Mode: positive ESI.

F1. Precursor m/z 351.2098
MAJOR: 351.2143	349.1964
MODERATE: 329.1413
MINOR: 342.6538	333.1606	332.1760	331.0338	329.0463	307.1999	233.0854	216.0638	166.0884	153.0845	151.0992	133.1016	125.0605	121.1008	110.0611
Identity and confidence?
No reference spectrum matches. Formula: undetermined. Low-mass fragments fit 133.1016 C10H13+, 125.0605 C7H9O2+, 121.1008 C9H13+. Retention 219 s.

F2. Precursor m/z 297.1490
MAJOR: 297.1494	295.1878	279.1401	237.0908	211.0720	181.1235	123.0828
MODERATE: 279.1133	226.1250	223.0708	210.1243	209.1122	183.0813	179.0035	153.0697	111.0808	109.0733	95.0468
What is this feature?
The ion is C19H21O3+. This scan alone may not settle the call. Retention 221 s.

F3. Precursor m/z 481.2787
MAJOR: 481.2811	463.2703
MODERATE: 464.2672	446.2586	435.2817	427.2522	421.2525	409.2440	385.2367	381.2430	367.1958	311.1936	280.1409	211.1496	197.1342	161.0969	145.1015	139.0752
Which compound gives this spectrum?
Tentative composition C26H41O8+. This ion alone may not settle the call. Retention 222 s.
Annotated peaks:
  m/z 139.0752 C8H11O2+
  m/z 145.1015 C11H13+
  m/z 161.0969 C11H13O+
  m/z 381.2430 C25H33O3+
  m/z 385.2367 C24H33O4+ (C2H8O4 lost)
  m/z 463.2703 C26H39O7+ (H2O lost)
  m/z 481.2811 precursor

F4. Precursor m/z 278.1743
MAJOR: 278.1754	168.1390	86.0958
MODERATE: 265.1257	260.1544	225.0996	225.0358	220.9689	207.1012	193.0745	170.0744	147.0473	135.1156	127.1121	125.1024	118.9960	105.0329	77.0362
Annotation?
Tentative composition C16H24NO3+. Retention 222 s.

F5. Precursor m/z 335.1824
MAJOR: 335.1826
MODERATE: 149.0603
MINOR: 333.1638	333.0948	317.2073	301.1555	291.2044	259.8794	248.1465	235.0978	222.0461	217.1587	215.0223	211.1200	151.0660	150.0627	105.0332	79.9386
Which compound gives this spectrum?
Tentative composition C17H28NaO5+. This ion alone may not settle the call. Retention 223 s.

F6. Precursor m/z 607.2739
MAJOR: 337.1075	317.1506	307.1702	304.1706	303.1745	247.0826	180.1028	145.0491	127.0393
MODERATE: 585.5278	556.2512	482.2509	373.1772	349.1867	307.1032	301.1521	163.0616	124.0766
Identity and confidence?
The ion is C31H43O12+. This scan alone may not settle the call. Retention 223 s.

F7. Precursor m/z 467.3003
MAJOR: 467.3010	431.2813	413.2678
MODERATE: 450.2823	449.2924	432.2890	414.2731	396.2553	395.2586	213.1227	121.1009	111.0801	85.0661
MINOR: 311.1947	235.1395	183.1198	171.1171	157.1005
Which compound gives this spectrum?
Tentative composition C26H43O7+. This scan alone may not settle the call. Retention 224 s.

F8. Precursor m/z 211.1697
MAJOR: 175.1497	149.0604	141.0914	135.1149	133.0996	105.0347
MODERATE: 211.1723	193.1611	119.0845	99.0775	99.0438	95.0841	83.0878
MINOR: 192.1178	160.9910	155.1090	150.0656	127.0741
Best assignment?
The ion is C13H23O2+. This scan alone may not settle the call. Much of the strong signal is not assigned to this ion. Retention 226 s.

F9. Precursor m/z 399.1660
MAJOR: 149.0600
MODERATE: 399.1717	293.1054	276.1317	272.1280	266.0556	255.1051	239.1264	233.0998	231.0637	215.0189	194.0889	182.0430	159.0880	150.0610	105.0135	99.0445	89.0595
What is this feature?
Tentative composition C20H23N4O5+. Retention 230 s.
Annotated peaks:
  m/z 99.0445 C5H7O2+
  m/z 149.0600 C9H9O2+
  m/z 159.0880 C5H11N4O2+
  m/z 266.0556 C14H8N3O3+
  m/z 272.1280 C16H18NO3+
  m/z 293.1054 C18H15NO3+•

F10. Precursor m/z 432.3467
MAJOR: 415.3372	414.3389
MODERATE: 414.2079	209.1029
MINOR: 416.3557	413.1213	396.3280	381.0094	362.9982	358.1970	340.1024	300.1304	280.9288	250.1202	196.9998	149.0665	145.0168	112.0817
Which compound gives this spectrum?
Tentative composition C27H46NO3+. Retention 231 s.

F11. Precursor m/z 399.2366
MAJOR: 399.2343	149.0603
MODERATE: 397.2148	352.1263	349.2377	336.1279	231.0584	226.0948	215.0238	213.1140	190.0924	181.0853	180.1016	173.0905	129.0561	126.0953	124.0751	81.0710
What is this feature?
Tentative composition C19H36NaO7+. This ion alone may not settle the call. Retention 231 s.

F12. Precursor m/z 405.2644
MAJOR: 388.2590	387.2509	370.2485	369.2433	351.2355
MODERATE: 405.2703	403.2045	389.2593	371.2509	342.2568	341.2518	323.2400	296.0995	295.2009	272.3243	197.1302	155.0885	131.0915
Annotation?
Likely formula C24H36O5 ([M+H]+, ion C24H37O5+). Retention 232 s.
Annotated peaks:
  m/z 342.2568 C23H34O2+•
  m/z 369.2433 C24H33O3+ (2 H2O lost)
  m/z 387.2509 C24H35O4+ (H2O lost)
  m/z 388.2590 C24H36O4+•
Ranked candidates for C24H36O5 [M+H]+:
  6,7-diketolithocholic acid, CC(CCC(=O)O)C1CCC2C3C(=O)C(=O)C4CC(O)CCC4(C)C3CCC12C, p=0.14
  2beta,3beta-Dihydroxy-6-oxo-5alpha-chol-7-en-24-oic acid, CC(CCC(=O)O)C1CCC2C3=CC(=O)C4CC(O)C(O)CC4(C)C3CCC21C, p=0.14
  3alpha-Hydroxy-1,7-dioxo-5beta-cholan-24-oic Acid, CC(CCC(=O)O)C1CCC2C3C(=O)CC4CC(O)CC(=O)C4(C)C3CCC12C, p=0.08
  none of these, p=0.64

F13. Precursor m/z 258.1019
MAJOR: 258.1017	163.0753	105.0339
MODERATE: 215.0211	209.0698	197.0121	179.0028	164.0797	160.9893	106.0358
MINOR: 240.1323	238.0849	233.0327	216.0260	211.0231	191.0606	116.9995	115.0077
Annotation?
Likely calcium adduct ion: CaC10H20NO4+. Retention 233 s.

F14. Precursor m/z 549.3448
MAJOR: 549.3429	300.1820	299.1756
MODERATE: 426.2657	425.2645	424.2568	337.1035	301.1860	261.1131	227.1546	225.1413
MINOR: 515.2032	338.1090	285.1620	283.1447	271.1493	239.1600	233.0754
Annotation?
Likely formula C32H44N4O4 ([M+H]+, ion C32H45N4O4+). This scan alone may not settle the call. Retention 235 s.
Annotated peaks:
  m/z 227.1546 C15H19N2+
  m/z 271.1493 C21H19+
  m/z 285.1620 C22H21+
  m/z 299.1756 C18H23N2O2+
  m/z 300.1820 C18H24N2O2+•
  m/z 337.1035 C18H15N3O4+•
  m/z 424.2568 C25H34N3O3+
  m/z 425.2645 C25H35N3O3+•
  m/z 549.3429 precursor

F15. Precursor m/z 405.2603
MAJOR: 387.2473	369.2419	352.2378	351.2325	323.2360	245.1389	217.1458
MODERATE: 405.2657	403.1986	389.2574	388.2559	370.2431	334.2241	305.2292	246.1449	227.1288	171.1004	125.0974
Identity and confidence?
Tentative composition C22H38NaO5+. This ion alone may not settle the call. Retention 240 s.

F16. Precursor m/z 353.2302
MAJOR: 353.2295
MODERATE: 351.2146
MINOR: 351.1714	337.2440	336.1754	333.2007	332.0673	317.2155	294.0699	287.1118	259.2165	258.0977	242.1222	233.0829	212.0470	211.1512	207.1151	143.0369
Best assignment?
Tentative composition C20H33O5+. This scan alone may not settle the call. Retention 240 s.

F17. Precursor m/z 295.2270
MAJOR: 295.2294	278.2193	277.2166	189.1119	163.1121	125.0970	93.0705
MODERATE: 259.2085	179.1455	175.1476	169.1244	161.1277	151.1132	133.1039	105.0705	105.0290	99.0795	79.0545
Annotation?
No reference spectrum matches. Formula: undetermined. Losses from the precursor: H2O to 277.2166. Low-mass fragments fit 163.1121 C11H15O+, 105.0705 C8H9+, 93.0705 C7H9+, 79.0545 C6H7+. Retention 242 s.

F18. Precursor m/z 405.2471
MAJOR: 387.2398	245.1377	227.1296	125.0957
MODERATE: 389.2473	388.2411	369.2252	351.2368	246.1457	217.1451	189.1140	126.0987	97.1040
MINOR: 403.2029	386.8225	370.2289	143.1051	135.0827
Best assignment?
Tentative composition C21H35F2O5+. This scan alone may not settle the call. Retention 242 s.

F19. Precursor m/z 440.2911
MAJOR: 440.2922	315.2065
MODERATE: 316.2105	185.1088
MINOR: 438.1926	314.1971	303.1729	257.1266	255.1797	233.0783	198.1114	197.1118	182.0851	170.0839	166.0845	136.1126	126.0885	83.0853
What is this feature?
Likely formula C26H37N3O3 ([M+H]+, ion C26H38N3O3+). This scan alone may not settle the call. Retention 243 s.
Annotated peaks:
  m/z 315.2065 C19H27N2O2+
  m/z 440.2922 precursor

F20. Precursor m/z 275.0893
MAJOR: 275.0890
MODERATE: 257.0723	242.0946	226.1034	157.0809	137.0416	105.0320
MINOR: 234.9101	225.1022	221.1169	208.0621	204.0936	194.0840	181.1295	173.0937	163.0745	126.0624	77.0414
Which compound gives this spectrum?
Tentative composition C13H16NaO5+. This ion alone may not settle the call. Retention 245 s.

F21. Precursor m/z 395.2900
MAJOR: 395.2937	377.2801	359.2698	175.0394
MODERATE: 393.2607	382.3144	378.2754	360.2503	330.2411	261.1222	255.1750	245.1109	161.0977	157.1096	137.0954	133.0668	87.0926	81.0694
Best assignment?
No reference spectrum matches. Ranked ion formulas (unconfirmed): C20H44O5P+ 0.17. Losses from the precursor: H2O to 377.2801, 2 H2O to 359.2698. Low-mass fragments fit 81.0694 C6H9+. Retention 245 s.

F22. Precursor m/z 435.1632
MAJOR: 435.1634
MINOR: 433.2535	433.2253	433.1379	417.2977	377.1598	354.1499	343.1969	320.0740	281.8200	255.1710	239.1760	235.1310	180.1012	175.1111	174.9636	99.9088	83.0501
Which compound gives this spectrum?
Tentative composition C20H28NaO9+. This scan alone may not settle the call. Retention 247 s.

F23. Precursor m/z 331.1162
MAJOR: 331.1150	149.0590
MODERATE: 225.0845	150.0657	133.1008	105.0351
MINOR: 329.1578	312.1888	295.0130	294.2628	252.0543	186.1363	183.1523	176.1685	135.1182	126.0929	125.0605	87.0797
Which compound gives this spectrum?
Tentative composition C16H20NaO6+. This scan alone may not settle the call. Retention 247 s.
Annotated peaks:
  m/z 133.1008 C10H13+
  m/z 149.0590 C9H9O2+
  m/z 331.1150 precursor

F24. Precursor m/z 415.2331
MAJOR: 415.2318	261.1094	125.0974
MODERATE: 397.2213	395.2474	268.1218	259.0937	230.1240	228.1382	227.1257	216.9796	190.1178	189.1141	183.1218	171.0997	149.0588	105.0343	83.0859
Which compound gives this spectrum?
The ion is C21H35O8+. This scan alone may not settle the call. Retention 249 s.

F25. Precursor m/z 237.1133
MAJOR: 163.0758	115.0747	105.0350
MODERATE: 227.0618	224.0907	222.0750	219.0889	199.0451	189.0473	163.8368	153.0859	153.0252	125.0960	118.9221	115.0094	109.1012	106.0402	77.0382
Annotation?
Likely formula C13H16O4 ([M+H]+, ion C13H17O4+). This scan alone may not settle the call. Retention 249 s.
Annotated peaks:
  m/z 77.0382 C6H5+
  m/z 109.1012 C8H13+
  m/z 115.0747 C6H11O2+
  m/z 125.0960 C8H13O+
  m/z 163.0758 C10H11O2+ (C3H6O2 lost)
Ranked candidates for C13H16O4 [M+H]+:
  3-propanoyloxypropyl benzoate, CCC(=O)OCCCOC(=O)c1ccccc1, p=0.09
  CC(=O)COCC(C)OC(=O)c1ccccc1 (in silico), p=0.04
  none of these, p=0.87

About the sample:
Organism or sample type: Homo sapiens
Mass spectrometer: maXis
Material: feces
Data set: Danone fermentation study
Tags: fecal, fermentation, fermented foods
